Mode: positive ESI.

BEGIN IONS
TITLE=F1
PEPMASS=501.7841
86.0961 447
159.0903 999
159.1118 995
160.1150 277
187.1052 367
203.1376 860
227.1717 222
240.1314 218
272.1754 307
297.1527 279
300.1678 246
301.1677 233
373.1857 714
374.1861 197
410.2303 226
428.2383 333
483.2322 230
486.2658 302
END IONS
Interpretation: Small ions: 86.0961 C5H12N+. Commonly read as 86.0961 (leucine or isoleucine immonium), though other structures fit. tR 4.4 min.

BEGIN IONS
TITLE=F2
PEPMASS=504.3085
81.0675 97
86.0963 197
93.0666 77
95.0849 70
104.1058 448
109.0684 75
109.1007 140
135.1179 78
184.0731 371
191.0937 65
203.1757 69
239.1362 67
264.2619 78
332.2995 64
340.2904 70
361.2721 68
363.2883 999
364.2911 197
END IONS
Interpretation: The ion is C25H47NO7P+. Likely class: Glycerophospholipids. This scan alone may not settle the call. tR 6.7 min.
Assigned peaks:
86.0963 = C5H12N+
95.0849 = C7H11+
104.1058 = C5H14NO+
109.1007 = C8H13+
361.2721 = C23H37O3+
363.2883 = C23H39O3+

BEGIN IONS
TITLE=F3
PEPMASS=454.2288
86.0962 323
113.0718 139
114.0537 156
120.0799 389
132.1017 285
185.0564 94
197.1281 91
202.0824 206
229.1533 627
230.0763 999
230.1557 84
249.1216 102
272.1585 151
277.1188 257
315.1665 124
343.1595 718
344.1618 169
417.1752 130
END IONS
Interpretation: Small ions: 132.1017 C6H14NO2+, 120.0799 C8H10N+, 86.0962 C5H12N+. Commonly read as 120.0799 (phenylalanine immonium), though other structures fit. tR 4.1 min.

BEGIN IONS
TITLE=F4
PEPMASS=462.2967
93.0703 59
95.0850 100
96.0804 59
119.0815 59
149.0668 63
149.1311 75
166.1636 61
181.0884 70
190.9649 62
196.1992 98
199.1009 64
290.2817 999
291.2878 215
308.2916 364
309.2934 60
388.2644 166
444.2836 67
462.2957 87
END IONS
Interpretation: The ion is C23H45NO6P+. tR 6.7 min.

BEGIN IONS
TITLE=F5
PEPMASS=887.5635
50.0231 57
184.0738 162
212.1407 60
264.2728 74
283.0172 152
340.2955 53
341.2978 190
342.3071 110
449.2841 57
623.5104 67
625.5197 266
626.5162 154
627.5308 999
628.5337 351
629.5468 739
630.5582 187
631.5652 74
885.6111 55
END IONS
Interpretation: Tentatively the lipid PI 38:4 (C47H83O13P, [M+H]+). tR 7.2 min.
Assigned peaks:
449.2841 = C33H37O+
627.5308 = C41H71O4+
629.5468 = C41H73O4+
630.5582 = C41H74O4+•
631.5652 = C41H75O4+

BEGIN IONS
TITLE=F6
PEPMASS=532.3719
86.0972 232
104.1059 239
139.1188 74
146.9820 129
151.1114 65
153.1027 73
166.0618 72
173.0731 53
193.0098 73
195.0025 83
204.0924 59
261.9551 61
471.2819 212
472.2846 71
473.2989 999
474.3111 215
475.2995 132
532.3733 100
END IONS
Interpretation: Tentatively the lipid LPC O-18:0 (C26H56NO6P, [M+Na]+). tR 7.7 min.
Assigned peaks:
104.1059 = C5H14NO+
146.9820 = C2H5NaO4P+
151.1114 = C10H15O+
195.0025 = C3H9NaO6P+
473.2989 = C23H47NaO6P+ loss of C3H9N
532.3733 = C26H56NNaO6P+ (precursor)

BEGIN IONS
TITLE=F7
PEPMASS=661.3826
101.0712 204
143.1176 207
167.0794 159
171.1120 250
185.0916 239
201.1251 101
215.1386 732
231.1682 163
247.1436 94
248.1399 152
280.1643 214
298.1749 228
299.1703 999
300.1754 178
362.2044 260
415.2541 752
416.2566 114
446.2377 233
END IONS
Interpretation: Small ions: 171.1120 C8H15N2O2+, 143.1176 C7H15N2O+, 101.0712 C4H9N2O+. tR 4.1 min.

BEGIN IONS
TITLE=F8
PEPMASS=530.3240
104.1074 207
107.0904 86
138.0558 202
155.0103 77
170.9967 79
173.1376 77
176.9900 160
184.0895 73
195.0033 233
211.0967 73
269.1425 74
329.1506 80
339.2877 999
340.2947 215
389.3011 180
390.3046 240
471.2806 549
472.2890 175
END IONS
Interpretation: Tentatively the lipid LPE 22:4 (C27H48NO7P, [M+H]+). This scan alone may not settle the call. tR 7.0 min.
Assigned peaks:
104.1074 = C5H14NO+
155.0103 = C3H8O5P+
211.0967 = C11H15O4+
329.1506 = C16H26O5P+
339.2877 = C21H39O3+

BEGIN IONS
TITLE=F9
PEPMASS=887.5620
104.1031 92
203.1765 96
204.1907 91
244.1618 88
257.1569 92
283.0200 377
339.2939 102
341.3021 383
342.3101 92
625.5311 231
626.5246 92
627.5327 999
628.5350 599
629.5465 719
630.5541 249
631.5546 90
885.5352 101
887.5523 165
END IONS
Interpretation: Likely the lipid PI 38:4 (C47H83O13P, [M+H]+). tR 6.6 min.
Assigned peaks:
283.0200 = C8H12O9P+
627.5327 = C41H71O4+
629.5465 = C41H73O4+
630.5541 = C41H74O4+•
887.5523 = C47H84O13P+ (precursor)

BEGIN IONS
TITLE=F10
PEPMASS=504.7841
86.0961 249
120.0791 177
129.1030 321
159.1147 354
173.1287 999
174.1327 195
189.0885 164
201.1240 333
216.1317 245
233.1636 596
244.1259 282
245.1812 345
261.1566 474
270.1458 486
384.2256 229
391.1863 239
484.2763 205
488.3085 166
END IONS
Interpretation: Small ions: 86.0961 C5H12N+. Commonly read as 86.0961 (leucine or isoleucine immonium), though other structures fit. tR 4.6 min.

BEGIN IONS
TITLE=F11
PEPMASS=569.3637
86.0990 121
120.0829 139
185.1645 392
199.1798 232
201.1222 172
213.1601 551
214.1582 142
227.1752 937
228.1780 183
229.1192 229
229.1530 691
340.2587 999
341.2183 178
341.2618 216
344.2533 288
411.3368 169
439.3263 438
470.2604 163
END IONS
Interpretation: Ion C27H49N6O7+, likely [M+H]+ of C27H48N6O7; structure open. This scan alone may not settle the call. tR 4.6 min.
Assigned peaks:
185.1645 = C10H21N2O+
199.1798 = C11H23N2O+
201.1222 = C9H17N2O3+
214.1582 = C15H20N+
227.1752 = C12H23N2O2+
229.1192 = C11H13N6+
229.1530 = C11H21N2O3+
340.2587 = C18H34N3O3+
344.2533 = C17H34N3O4+
439.3263 = C23H43N4O4+
470.2604 = C21H36N5O7+ loss of C6H13N

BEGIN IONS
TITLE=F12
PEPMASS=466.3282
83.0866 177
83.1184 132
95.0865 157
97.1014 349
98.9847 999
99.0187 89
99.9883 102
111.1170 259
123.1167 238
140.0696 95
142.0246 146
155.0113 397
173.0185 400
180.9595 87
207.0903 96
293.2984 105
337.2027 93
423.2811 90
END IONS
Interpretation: Tentative composition C23H49NO6P+. tR 7.0 min.
Assigned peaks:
97.1014 = C7H13+
98.9847 = H4O4P+
111.1170 = C8H15+
123.1167 = C9H15+
140.0696 = C7H10NO2+

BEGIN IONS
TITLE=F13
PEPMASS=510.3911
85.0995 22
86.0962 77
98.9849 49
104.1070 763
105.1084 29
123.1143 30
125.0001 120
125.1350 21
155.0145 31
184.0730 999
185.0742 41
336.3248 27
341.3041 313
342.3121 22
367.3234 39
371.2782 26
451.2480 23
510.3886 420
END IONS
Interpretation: Likely the lipid LPC O-18:0 (C26H56NO6P, [M+H]+). tR 7.6 min.
Assigned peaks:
86.0962 = C5H12N+
104.1070 = C5H14NO+
125.0001 = C2H6O4P+
341.3041 = C21H41O3+
510.3886 = C26H57NO6P+ (precursor)

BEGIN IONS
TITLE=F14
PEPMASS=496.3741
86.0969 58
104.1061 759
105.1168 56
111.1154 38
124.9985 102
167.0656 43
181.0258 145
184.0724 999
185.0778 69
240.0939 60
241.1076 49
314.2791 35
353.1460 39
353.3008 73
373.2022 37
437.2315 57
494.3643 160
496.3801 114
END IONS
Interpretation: Likely the lipid LPC O-17:0 (C25H54NO6P, [M+H]+). tR 7.2 min.
Assigned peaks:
86.0969 = C5H12N+
104.1061 = C5H14NO+
124.9985 = C2H6O4P+
181.0258 = C5H10O5P+
496.3801 = C25H55NO6P+ (precursor)

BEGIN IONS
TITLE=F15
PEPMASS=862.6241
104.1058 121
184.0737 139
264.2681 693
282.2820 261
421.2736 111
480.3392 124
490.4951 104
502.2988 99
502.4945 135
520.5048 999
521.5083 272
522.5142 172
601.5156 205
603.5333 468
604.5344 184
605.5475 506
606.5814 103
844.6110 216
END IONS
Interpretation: The ion is C46H88NO13+. Likely class: Sphingolipids. tR 7.0 min.
Assigned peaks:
104.1058 = C5H14NO+
264.2681 = C18H34N+
421.2736 = C28H37O3+
490.4951 = C33H64NO+
502.2988 = C25H44NO9+
502.4945 = C34H64NO+
603.5333 = C39H71O4+
605.5475 = C39H73O4+
606.5814 = C39H76NO3+
844.6110 = C46H86NO12+ loss of H2O

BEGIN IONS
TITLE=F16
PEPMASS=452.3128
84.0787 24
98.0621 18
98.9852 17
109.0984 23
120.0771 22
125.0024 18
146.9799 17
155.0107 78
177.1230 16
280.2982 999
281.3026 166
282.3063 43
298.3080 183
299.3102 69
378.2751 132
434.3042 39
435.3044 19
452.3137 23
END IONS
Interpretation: Tentative composition C22H47NO6P+. This scan alone may not settle the call. tR 7.2 min.
Assigned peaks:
155.0107 = C3H8O5P+
280.2982 = C19H38N+
378.2751 = C19H41NO4P+ loss of C3H6O2
452.3137 = C22H47NO6P+ (precursor)

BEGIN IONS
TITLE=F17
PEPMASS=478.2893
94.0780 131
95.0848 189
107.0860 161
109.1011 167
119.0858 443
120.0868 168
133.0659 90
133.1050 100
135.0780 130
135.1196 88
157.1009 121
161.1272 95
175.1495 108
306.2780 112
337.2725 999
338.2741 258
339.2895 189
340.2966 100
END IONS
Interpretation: Tentative composition C23H45NO7P+. This scan alone may not settle the call. tR 6.2 min.
Assigned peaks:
95.0848 = C7H11+
107.0860 = C8H11+
109.1011 = C8H13+
119.0858 = C9H11+
157.1009 = C12H13+
306.2780 = C20H36NO+
337.2725 = C21H37O3+
339.2895 = C21H39O3+

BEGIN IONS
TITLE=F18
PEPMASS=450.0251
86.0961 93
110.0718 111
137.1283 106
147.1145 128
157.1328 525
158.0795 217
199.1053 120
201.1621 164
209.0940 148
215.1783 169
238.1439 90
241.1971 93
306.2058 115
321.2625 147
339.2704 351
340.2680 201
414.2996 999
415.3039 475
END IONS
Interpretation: Small ions: 157.1328 C8H17N2O+, 86.0961 C5H12N+. tR 5.6 min.

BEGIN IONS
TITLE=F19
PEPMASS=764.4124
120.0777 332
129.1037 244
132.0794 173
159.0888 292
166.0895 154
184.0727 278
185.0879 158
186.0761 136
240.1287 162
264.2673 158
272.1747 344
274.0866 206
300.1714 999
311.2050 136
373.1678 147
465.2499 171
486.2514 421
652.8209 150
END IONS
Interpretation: Tentative composition C43H54N7O6+. tR 5.4 min.
Assigned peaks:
132.0794 = C9H10N+
240.1287 = C6H18N5O5+
264.2673 = C18H34N+
272.1747 = C16H22N3O+
300.1714 = C19H24O3+•
373.1678 = C27H21N2+
486.2514 = C33H32N3O+
Candidates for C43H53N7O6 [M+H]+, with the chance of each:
11% CC(C)CC(NC(=O)C(CC(C)C)NC(=O)C(Cc1c[nH]c2ccccc12)NC(=O)C(Cc1ccccc1)NC(=O)C(N)Cc1c[nH]c2ccccc12)C(=O)O
4% CCC(C)C(NC(=O)C(N)Cc1c[nH]c2ccccc12)C(=O)NC(Cc1c[nH]c2ccccc12)C(=O)NC(CC(C)C)C(=O)NC(Cc1ccccc1)C(=O)O (in silico)
3% CCC(C)C(NC(=O)C(N)Cc1c[nH]c2ccccc12)C(=O)NC(Cc1ccccc1)C(=O)NC(CC(C)C)C(=O)NC(Cc1c[nH]c2ccccc12)C(=O)O (in silico)
82% something else

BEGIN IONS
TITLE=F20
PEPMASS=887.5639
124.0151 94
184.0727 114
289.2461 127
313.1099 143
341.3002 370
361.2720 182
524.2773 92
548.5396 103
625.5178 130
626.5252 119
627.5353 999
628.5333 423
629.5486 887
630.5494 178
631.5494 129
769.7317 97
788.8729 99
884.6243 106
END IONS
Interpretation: Tentative composition C47H84O13P+. tR 6.5 min.

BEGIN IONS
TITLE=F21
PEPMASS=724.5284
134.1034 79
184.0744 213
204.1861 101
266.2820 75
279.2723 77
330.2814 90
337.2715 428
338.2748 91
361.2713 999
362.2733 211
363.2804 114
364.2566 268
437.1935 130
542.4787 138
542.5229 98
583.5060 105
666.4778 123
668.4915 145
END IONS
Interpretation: The ion is C41H75NO7P+. Likely class: Glycerophospholipids. This scan alone may not settle the call. tR 6.4 min.
Assigned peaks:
337.2715 = C21H37O3+
361.2713 = C23H37O3+
583.5060 = C39H67O3+

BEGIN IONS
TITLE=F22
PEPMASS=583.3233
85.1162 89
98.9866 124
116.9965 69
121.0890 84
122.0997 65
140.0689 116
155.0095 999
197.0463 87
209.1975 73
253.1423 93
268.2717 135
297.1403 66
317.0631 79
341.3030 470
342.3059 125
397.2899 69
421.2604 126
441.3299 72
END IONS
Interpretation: Tentative composition C27H52O11P+. This scan alone may not settle the call. tR 7.2 min.
Assigned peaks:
155.0095 = C3H8O5P+
253.1423 = C14H21O4+
317.0631 = C9H18O10P+
341.3030 = C21H41O3+

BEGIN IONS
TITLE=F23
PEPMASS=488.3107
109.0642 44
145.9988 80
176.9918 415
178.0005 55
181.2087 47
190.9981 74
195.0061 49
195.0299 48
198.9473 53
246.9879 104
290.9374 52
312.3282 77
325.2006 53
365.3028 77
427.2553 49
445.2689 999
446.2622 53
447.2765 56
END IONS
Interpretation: Tentatively the lipid LPE O-18:1 (C23H48NO6P, [M+Na]+). tR 7.6 min.
Assigned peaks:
109.0642 = C7H9O+
145.9988 = C4H5NO3P+
176.9918 = C3H7NaO5P+
365.3028 = C21H42NaO3+
427.2553 = C21H41NaO5P+ loss of C2H7NO
445.2689 = C21H43NaO6P+ loss of C2H5N
446.2622 = C20H42NNaO6P+ loss of C3H6

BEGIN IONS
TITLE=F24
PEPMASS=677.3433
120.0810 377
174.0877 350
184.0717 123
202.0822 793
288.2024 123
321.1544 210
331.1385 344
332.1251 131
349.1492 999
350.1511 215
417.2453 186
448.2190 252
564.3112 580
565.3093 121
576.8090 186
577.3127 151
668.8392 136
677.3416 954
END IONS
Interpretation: Small ions: 120.0810 C8H10N+. Commonly read as 120.0810 (phenylalanine immonium), though other structures fit. tR 4.6 min.

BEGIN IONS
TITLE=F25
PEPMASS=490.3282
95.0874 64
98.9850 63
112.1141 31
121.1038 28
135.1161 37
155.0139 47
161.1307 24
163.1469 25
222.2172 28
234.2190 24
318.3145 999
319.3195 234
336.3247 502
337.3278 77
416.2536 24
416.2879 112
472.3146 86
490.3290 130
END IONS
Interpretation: Tentatively the lipid LPE O-20:3 (C25H48NO6P, [M+H]+). This scan alone may not settle the call. tR 7.3 min.
Assigned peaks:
318.3145 = C22H40N+
336.3247 = C22H42NO+
490.3290 = C25H49NO6P+ (precursor)

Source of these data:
Source: Homo sapiens
Mass spectrometer: maXis
Study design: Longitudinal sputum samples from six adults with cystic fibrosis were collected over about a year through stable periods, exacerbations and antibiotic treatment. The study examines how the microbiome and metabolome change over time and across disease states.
Material: sputum
Method: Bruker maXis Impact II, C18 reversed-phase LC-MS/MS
Clinical group: cystic fibrosis
Extract: ethyl acetate and methanol
Dataset: Longitudinal CF Sputum Samples
Tags: Cystic Fibrosis
MassIVE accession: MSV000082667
